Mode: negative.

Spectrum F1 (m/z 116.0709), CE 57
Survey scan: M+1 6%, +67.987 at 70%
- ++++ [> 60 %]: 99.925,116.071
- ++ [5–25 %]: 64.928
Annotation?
Ion formula C5H10NO2-; adduct and structure open. A better scan would help confirm this. Retention 41 s.

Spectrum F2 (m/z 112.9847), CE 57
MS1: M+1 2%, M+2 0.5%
- ++++ [> 60 %]: 68.995 [CF3- loss of CO2]
- ++ [5–25 %]: 97.929,112.985 [C2F3O2- (precursor)]
Best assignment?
[M-H]- of C2HF3O2, probably Trifluoroacetic acid, O=C(O)C(F)(F)F. Class: Carboxylic acids and derivatives. Retention 42 s.
Possible structures for C2HF3O2 [M-H]- (probability): Trifluoroacetic acid, O=C(O)C(F)(F)F (0.82); not listed (0.18)

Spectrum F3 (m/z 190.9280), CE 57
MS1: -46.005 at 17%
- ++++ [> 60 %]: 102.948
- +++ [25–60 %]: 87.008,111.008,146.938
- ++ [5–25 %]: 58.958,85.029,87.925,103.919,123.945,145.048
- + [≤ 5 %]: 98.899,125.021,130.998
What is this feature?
Reads as inorganic or metal-containing ion. Retention 42 s.

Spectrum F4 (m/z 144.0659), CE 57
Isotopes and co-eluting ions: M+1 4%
- ++++ [> 60 %]: 100.076 [C5H10NO- loss of CO2],102.055 [C4H8NO2- loss of C2H2O]
- +++ [25–60 %]: 58.029 [C2H4NO- loss of C4H6O2],144.066 [C6H10NO3- (precursor)]
- ++ [5–25 %]: 57.034 [C3H5O- loss of C3H5NO2],126.055 [C6H8NO2- loss of H2O],129.140
Identity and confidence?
[M-H]- of C6H11NO3, probably 4-acetamidobutanoate, CC(=O)NCCCC(=O)O. Class: Carboxylic acids and derivatives. Retention 42 s.
Possible structures for C6H11NO3 [M-H]- (probability): 4-acetamidobutanoate, CC(=O)NCCCC(=O)O (0.89); not listed (0.11)

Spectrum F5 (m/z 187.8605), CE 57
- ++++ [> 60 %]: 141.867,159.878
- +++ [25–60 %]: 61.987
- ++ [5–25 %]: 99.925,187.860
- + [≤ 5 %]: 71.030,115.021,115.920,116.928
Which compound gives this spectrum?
Reads as inorganic or metal-containing ion. Retention 43 s.

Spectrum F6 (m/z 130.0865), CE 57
- ++++ [> 60 %]: 86.060 [C4H8NO- loss of C2H4O],130.087 [C6H12NO2- (precursor)]
- +++ [25–60 %]: 112.040
- ++ [5–25 %]: 70.099,84.045 [C4H6NO- loss of C2H6O],116.115,124.904
Identity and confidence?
Best ion formula, uncertain: C6H12NO2-. The spectrum may be mixed. Retention 43 s.

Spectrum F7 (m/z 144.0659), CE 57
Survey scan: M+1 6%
- ++++ [> 60 %]: 88.040 [C3H6NO2- loss of C3H4O],144.066 [C6H10NO3- (precursor)]
- +++ [25–60 %]: 100.076 [C5H10NO- loss of CO2]
- ++ [5–25 %]: 94.996,104.942
Best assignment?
Likely formula C6H11NO3 ([M-H]-, ion C6H10NO3-). Retention 47 s.
Possible structures for C6H11NO3 [M-H]- (probability): N-Propionylalanine, CCC(=O)NC(C)C(=O)O (0.14); 3,4-dihydroxy-3,5-dimethylpyrrolidin-2-one, CC1NC(=O)C(C)(O)C1O (0.05); not listed (0.81)

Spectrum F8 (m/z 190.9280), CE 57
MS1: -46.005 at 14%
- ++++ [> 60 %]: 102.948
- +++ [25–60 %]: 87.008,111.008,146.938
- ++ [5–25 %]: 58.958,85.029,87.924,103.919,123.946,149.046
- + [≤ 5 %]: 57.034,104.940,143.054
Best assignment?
Reads as inorganic or metal-containing ion. Retention 47 s.

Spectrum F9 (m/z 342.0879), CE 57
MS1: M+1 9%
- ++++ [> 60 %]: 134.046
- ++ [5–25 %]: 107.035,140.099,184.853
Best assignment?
Best ion formula, uncertain: C12H16N5O5S-. Retention 48 s.

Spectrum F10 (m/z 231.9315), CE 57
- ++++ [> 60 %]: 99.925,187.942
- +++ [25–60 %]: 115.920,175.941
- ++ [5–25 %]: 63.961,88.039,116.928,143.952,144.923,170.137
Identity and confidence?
Reads as inorganic or metal-containing ion. Retention 49 s.

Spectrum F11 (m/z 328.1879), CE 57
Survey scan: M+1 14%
- ++++ [> 60 %]: 328.188 [C15H26N3O5- (precursor)]
- +++ [25–60 %]: 116.071 [C5H10NO2-],129.103 [C6H13N2O- loss of C9H13NO4]
- ++ [5–25 %]: 120.967,206.234
- + [≤ 5 %]: 127.087 [C6H11N2O-]
Identity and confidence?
Best ion formula, uncertain: C15H26N3O5-. Retention 50 s.

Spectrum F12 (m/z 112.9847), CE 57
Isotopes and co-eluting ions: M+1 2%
- ++++ [> 60 %]: 68.995 [CF3- loss of CO2]
- + [≤ 5 %]: 112.985 [C2F3O2- (precursor)]
Best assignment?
[M-H]- of C2HF3O2, probably Trifluoroacetic acid, O=C(O)C(F)(F)F. Class: Carboxylic acids and derivatives. A better scan would help confirm this. Retention 50 s.
Possible structures for C2HF3O2 [M-H]- (probability): Trifluoroacetic acid, O=C(O)C(F)(F)F (0.77); not listed (0.23)

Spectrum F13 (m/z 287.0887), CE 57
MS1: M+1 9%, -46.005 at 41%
- ++++ [> 60 %]: 241.083 [C8H18O6P- loss of CH2O2]
- ++ [5–25 %]: 62.049,80.964,87.007 [C3H3O3-],148.095
Annotation?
Best ion formula, uncertain: C9H20O8P-. Retention 51 s.

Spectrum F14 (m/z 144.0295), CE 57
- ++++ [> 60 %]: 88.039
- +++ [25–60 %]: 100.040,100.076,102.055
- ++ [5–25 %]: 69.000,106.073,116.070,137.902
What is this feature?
Best ion formula, uncertain: C5H6NO4-. The spectrum may be mixed. Retention 52 s.

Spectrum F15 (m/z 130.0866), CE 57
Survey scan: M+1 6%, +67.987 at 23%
- ++++ [> 60 %]: 130.087 [C6H12NO2- (precursor)]
- ++ [5–25 %]: 86.060 [C4H8NO- loss of C2H4O],88.040 [C3H6NO2- loss of C3H6],110.054
Identity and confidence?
Likely formula C6H13NO2 ([M-H]-, ion C6H12NO2-). Retention 52 s.
Possible structures for C6H13NO2 [M-H]- (probability): 2-hydroxy-N-propan-2-ylpropanamide, CC(C)NC(=O)C(C)O (0.07); 2-hydroxy-N-propylpropanamide, CCCNC(=O)C(C)O (0.03); not listed (0.90)

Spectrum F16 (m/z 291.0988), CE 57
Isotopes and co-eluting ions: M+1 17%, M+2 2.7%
- ++++ [> 60 %]: 291.099 [C14H15N2O5- (precursor)]
- +++ [25–60 %]: 88.039 [C3H6NO2-],203.119 [C12H15N2O- loss of C2O4],247.109 [C13H15N2O3- loss of CO2]
- ++ [5–25 %]: 114.055 [C5H8NO2- loss of C9H7NO3],116.050 [C8H6N- loss of C6H9NO5],130.065 [C9H8N- loss of C5H7NO5],131.037,132.045 [C8H6NO- loss of C6H9NO4],132.081 [C9H10N- loss of C5H5NO5],185.108 [C12H13N2- loss of C2H2O5]
- + [≤ 5 %]: 102.056 [C4H8NO2- loss of C10H7NO3],144.045 [C9H6NO- loss of C5H9NO4],175.087 [C10H11N2O- loss of C4H4O4]
What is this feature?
Best ion formula, uncertain: C14H15N2O5-. Retention 53 s.

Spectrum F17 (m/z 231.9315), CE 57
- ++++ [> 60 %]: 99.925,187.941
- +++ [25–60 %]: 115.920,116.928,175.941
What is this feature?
Reads as inorganic or metal-containing ion. Retention 54 s.

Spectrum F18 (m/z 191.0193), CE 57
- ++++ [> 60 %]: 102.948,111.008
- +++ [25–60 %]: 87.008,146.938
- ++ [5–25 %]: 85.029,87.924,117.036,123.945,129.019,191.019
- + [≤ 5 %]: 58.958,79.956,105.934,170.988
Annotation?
Ion formula C6H7O7-; adduct and structure open. Some main peaks are unassigned, so the spectrum may be mixed. The spectrum may be mixed. Retention 54 s.

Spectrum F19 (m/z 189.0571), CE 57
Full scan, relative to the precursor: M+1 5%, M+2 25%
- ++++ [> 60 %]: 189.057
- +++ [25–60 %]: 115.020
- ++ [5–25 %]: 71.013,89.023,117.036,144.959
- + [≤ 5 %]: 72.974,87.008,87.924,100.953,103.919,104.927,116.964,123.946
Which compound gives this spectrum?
No annotation. Retention 54 s.

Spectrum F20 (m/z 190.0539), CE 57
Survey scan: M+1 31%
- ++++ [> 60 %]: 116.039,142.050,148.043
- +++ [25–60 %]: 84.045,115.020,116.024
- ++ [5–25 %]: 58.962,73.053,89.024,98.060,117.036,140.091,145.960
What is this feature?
Neutral losses: C2H2O to 148.043, CH4S to 142.050. Retention 55 s.

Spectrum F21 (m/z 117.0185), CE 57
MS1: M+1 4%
- ++++ [> 60 %]: 73.029 [C3H5O2- loss of CO2]
- +++ [25–60 %]: 99.925
- ++ [5–25 %]: 99.008 [C4H3O3- loss of H2O],117.019 [C4H5O4- (precursor)]
What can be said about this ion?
[M-H]- of C4H6O4, probably Succinic acid, O=C(O)CCC(=O)O. Retention 55 s.
Possible structures for C4H6O4 [M-H]- (probability): Succinic acid, O=C(O)CCC(=O)O (0.75); not listed (0.25)

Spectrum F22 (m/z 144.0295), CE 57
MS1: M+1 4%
- ++++ [> 60 %]: 100.040 [C4H6NO2- loss of CO2]
- +++ [25–60 %]: 72.044 [C3H6NO- loss of C2O3],74.024 [C2H4NO2- loss of C3H2O2],102.055
- ++ [5–25 %]: 85.027,96.067,114.998
Annotation?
Likely formula C5H7NO4 ([M-H]-, ion C5H6NO4-). Retention 56 s.
Possible structures for C5H7NO4 [M-H]- (probability): 2-(2-oxopropanoylamino)acetic acid, CC(=O)C(=O)NCC(=O)O (0.18); 2-(oxaldehydoylamino)propanoic acid, CC(NC(=O)C=O)C(=O)O (0.04); not listed (0.78)

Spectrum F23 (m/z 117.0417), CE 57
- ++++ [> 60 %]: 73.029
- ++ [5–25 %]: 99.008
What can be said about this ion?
Best ion formula, uncertain: C2H5N4O2-. A better scan would help confirm this. The spectrum may be mixed. Retention 57 s.
Possible structures for C2H6N4O2 [M-H]- (probability): Biurea, NC(=O)NNC(N)=O (0.18); not listed (0.82)

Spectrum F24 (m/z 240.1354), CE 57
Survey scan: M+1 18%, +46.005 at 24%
- ++++ [> 60 %]: 169.098 [C8H13N2O2- loss of C3H5NO],240.135 [C11H18N3O3- (precursor)]
- +++ [25–60 %]: 181.098 [C9H13N2O2- loss of C2H5NO]
- ++ [5–25 %]: 58.029 [C2H4NO- loss of C9H14N2O2],65.939,79.021,80.963,98.108,99.019 [C3H3N2O2- loss of C8H15NO],112.027,124.027,153.101 [C8H13N2O- loss of C3H5NO2],155.082 [C7H11N2O2- loss of C4H7NO],197.128 [C10H17N2O2- loss of HNCO]
What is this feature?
Tentatively CC(C)CC1NC(=O)C(CCC(N)=O)NC1=O or a related isomer (C11H19N3O3, [M-H]-). Class: Carboxylic acids and derivatives. Retention 57 s.
Possible structures for C11H19N3O3 [M-H]- (probability): CC(C)CC1NC(=O)C(CCC(N)=O)NC1=O (0.52); 3-(5-butan-2-yl-3,6-dioxopiperazin-2-yl)propanamide, CCC(C)C1NC(=O)C(CCC(N)=O)NC1=O (in silico) (0.03); not listed (0.45)

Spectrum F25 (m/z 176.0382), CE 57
- ++++ [> 60 %]: 98.024 [C4H4NO2- loss of C2H6OS],128.035 [C5H6NO3- loss of CH4S]
- +++ [25–60 %]: 84.044 [C4H6NO- loss of C2H4O2S],176.038 [C6H10NO3S- (precursor)]
- ++ [5–25 %]: 70.028 [C3H4NO- loss of C3H6O2S],130.143
What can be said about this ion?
[M-H]- of C6H11NO3S, probably N-formyl-l-methionine, CSCCC(NC=O)C(=O)O. Class: Carboxylic acids and derivatives. Retention 59 s.
Possible structures for C6H11NO3S [M-H]- (probability): N-formyl-l-methionine, CSCCC(NC=O)C(=O)O (0.74); not listed (0.26)

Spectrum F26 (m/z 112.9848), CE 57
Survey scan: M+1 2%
- ++++ [> 60 %]: 68.995 [CF3- loss of CO2]
- + [≤ 5 %]: 112.984 [C2F3O2- (precursor)]
Identity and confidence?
[M-H]- of C2HF3O2, probably Trifluoroacetic acid, O=C(O)C(F)(F)F. A better scan would help confirm this. Retention 59 s.
Possible structures for C2HF3O2 [M-H]- (probability): Trifluoroacetic acid, O=C(O)C(F)(F)F (0.77); not listed (0.23)

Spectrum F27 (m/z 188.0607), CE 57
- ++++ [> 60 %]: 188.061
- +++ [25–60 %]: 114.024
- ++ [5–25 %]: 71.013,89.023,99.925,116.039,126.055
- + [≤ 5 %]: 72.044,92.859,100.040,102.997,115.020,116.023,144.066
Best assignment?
Not annotated. Retention 60 s.

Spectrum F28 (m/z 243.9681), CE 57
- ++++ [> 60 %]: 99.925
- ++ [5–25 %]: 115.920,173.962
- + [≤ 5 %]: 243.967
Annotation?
Reads as inorganic or metal-containing ion. Retention 60 s.

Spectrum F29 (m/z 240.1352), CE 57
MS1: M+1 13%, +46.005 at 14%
- ++++ [> 60 %]: 240.135 [C11H18N3O3- (precursor)]
- +++ [25–60 %]: 124.027,169.098 [C8H13N2O2- loss of C3H5NO],181.097 [C9H13N2O2- loss of C2H5NO]
- ++ [5–25 %]: 65.939,80.963,153.103 [C8H13N2O- loss of C3H5NO2],155.082 [C7H11N2O2- loss of C4H7NO],169.141
Identity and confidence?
Tentatively CC(C)CC1NC(=O)C(CCC(N)=O)NC1=O or a related isomer (C11H19N3O3, [M-H]-). Class: Carboxylic acids and derivatives. Retention 62 s.
Possible structures for C11H19N3O3 [M-H]- (probability): CC(C)CC1NC(=O)C(CCC(N)=O)NC1=O (0.51); 3-(5-butan-2-yl-3,6-dioxopiperazin-2-yl)propanamide, CCC(C)C1NC(=O)C(CCC(N)=O)NC1=O (in silico) (0.03); not listed (0.46)

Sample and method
MS platform: Thermo Q Exactive HF hybrid Orbitrap
Medium: Brain Heart Infusion
Dose: 20 µM
Run type: medium control
Material: bacterial growth medium
Treatment: Doxapramhydrochloride
Run details: sample source: bacterial growth media
Project: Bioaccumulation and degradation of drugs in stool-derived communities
